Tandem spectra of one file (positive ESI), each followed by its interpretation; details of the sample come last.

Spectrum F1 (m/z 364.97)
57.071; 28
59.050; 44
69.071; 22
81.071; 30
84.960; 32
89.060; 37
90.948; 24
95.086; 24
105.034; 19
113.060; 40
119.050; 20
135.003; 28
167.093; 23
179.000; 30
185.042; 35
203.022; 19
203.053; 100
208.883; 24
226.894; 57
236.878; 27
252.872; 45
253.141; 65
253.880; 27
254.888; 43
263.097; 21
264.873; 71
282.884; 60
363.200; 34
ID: Fragments with one fitting formula: 113.060 C6H9O2+, 95.086 C7H11+, 89.060 C4H9O2+, 81.071 C6H9+, 69.071 C5H9+, 59.050 C3H7O+, 57.071 C4H9+. No formula scored well. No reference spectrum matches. Elutes at 13.3 min.

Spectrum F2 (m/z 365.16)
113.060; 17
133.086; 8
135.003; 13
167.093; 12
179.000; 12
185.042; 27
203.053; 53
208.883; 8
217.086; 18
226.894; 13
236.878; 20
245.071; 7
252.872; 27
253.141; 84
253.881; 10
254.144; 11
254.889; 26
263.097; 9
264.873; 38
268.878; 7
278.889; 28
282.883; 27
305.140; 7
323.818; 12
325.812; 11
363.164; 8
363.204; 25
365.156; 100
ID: Fragments with one fitting formula: 133.086 C6H13O3+, 113.060 C6H9O2+. No formula scored well. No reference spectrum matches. Elutes at 13.4 min.

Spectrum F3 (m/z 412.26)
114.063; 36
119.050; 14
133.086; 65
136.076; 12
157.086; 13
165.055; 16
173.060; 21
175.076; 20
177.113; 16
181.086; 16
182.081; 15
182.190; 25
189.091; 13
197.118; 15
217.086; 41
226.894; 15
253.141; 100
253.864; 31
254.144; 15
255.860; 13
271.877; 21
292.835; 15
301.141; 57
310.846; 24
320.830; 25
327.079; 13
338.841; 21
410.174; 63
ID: Fragments with one fitting formula: 133.086 C6H13O3+. No formula scored well. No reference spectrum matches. Elutes at 13.4 min.

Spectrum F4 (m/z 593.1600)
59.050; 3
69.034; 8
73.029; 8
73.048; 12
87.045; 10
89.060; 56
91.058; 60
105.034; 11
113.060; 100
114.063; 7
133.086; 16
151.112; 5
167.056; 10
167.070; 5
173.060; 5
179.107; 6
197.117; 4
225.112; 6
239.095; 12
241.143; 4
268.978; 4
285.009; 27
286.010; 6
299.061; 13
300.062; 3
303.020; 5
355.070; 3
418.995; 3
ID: Fragments with one fitting formula: 113.060 C6H9O2+, 89.060 C4H9O2+, 87.045 C4H7O2+, 73.029 C3H5O2+, 69.034 C4H5O+. No formula scored well. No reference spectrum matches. Elutes at 13.4 min.

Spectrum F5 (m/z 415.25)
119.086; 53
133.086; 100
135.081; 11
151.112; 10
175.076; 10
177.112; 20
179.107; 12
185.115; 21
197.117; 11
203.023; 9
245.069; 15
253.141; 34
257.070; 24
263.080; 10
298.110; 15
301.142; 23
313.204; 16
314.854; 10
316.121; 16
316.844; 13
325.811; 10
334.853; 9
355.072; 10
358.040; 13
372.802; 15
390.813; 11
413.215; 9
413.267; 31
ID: Fragments with one fitting formula: 135.081 C9H11O+, 133.086 C6H13O3+, 119.086 C9H11+. No formula scored well. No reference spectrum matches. Elutes at 13.4 min.

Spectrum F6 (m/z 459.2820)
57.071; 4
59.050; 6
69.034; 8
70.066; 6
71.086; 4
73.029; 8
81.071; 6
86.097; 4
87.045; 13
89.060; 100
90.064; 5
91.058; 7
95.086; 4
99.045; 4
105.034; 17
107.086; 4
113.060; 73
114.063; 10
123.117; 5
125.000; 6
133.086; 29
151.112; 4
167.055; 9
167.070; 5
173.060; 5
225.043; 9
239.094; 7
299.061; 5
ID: Fragments with one fitting formula: 133.086 C6H13O3+, 113.060 C6H9O2+, 89.060 C4H9O2+, 87.045 C4H7O2+, 81.071 C6H9+, 73.029 C3H5O2+, 70.066 C4H8N+, 69.034 C4H5O+, 59.050 C3H7O+. No formula scored well. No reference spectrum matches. Elutes at 13.4 min.

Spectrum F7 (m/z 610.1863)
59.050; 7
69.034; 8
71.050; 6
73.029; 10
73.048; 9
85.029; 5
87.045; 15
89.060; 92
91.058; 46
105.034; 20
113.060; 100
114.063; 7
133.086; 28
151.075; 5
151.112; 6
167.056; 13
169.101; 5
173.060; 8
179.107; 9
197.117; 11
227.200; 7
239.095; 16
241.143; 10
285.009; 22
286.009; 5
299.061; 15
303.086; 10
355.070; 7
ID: Fragments with one fitting formula: 169.101 C13H13+, 113.060 C6H9O2+, 89.060 C4H9O2+, 87.045 C4H7O2+, 85.029 C4H5O2+, 73.029 C3H5O2+, 71.050 C4H7O+, 69.034 C4H5O+, 59.050 C3H7O+. No formula scored well. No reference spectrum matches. Elutes at 13.4 min.

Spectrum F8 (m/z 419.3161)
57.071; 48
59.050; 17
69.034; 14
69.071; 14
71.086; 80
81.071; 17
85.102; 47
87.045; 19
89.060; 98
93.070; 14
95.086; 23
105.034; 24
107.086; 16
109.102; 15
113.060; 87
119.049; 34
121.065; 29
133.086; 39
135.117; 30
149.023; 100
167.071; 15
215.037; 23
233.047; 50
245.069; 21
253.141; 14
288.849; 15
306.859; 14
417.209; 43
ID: Fragments with one fitting formula: 135.117 C10H15+, 133.086 C6H13O3+, 121.065 C8H9O+, 113.060 C6H9O2+, 109.102 C8H13+, 107.086 C8H11+, 95.086 C7H11+, 93.070 C7H9+, 89.060 C4H9O2+, 87.045 C4H7O2+, 85.102 C6H13+, 81.071 C6H9+, 71.086 C5H11+, 69.071 C5H9+, 69.034 C4H5O+, 59.050 C3H7O+. No formula scored well. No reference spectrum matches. Elutes at 13.4 min.

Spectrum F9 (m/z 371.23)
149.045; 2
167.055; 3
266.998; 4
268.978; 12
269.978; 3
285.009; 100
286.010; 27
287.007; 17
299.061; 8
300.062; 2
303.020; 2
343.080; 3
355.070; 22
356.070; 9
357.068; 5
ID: Likely siloxane background ion. Elutes at 13.4 min.

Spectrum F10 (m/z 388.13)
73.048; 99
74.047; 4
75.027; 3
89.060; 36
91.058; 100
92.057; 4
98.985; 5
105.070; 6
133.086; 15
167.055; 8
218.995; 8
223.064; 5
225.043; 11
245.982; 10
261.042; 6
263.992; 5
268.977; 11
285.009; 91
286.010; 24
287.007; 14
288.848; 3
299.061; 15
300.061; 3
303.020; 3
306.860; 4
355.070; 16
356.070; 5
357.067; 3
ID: Likely siloxane background ion. Elutes at 13.4 min.

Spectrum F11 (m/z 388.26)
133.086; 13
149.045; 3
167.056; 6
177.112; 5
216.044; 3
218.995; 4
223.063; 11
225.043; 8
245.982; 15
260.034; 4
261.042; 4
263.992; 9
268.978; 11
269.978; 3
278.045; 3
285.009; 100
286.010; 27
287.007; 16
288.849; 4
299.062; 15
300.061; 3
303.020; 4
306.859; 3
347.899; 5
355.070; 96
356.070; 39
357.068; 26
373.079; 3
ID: Likely siloxane background ion. Elutes at 13.4 min.

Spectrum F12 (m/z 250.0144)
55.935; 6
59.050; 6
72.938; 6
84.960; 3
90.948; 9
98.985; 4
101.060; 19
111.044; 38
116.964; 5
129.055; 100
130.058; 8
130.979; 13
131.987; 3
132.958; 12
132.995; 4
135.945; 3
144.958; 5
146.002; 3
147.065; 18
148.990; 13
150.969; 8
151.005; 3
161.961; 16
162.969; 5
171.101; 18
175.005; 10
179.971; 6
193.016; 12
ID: Probably not a sample metabolite as such: iron adduct ion, FeC8H10N4O2+. Elutes at 13.4 min.

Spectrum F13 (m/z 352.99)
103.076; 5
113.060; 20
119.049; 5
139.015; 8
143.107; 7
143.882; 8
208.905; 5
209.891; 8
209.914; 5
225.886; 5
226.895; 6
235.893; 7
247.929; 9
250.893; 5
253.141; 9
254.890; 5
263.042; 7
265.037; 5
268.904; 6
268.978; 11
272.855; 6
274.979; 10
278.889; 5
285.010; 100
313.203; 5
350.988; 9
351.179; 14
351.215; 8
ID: Fragments with one fitting formula: 143.107 C8H15O2+, 113.060 C6H9O2+. No formula scored well. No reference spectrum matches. Elutes at 13.4 min.

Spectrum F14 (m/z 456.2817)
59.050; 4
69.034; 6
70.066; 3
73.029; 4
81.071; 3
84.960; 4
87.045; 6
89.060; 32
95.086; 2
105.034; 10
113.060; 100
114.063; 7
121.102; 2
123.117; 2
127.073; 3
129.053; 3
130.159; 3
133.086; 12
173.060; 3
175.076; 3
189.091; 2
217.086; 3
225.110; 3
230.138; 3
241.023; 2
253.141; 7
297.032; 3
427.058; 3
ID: Fragments with one fitting formula: 133.086 C6H13O3+, 113.060 C6H9O2+, 89.060 C4H9O2+, 87.045 C4H7O2+, 69.034 C4H5O+. No formula scored well. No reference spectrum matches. Elutes at 13.4 min.

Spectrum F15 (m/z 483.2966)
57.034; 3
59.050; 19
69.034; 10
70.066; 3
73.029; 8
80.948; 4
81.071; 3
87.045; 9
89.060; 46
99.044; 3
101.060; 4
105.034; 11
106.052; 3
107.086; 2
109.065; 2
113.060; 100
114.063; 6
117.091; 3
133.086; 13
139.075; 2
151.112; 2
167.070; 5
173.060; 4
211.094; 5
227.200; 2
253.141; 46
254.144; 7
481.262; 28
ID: Fragments with one fitting formula: 133.086 C6H13O3+, 113.060 C6H9O2+, 89.060 C4H9O2+, 87.045 C4H7O2+, 73.029 C3H5O2+, 69.034 C4H5O+, 59.050 C3H7O+. No formula scored well. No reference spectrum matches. Elutes at 13.4 min.

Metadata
Species: Theonella swinhoei
Instrument: Q Exactive
Preparation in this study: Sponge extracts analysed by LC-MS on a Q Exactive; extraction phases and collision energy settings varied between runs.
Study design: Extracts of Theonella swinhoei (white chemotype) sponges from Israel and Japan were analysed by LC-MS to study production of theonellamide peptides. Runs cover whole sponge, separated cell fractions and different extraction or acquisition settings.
Title: Theonella swinhoei (white chemotype)
MassIVE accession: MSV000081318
